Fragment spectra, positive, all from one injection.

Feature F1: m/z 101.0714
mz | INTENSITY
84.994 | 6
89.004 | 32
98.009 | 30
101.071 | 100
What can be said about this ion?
Tentative composition C4H9N2O+. It comes off at 12.1 min.

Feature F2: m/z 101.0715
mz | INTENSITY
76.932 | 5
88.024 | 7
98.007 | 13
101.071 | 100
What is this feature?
Likely formula C4H8N2O ([M+H]+, ion C4H9N2O+). It comes off at 12.1 min.

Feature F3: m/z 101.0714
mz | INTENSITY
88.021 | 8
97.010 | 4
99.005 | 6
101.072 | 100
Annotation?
Tentative composition C4H9N2O+. It comes off at 12.1 min.

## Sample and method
Sample origin: Citrus sinensis
Instrument: maXis 4G
Preparation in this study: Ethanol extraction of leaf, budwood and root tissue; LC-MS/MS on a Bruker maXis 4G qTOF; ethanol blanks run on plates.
Sample metadata: extract: ethanol; genotype: rootstock Swingle; material: Budwood; health: Survivor; setting: orchard grove; strain: Hamlin scion; disease rating: 1
Title: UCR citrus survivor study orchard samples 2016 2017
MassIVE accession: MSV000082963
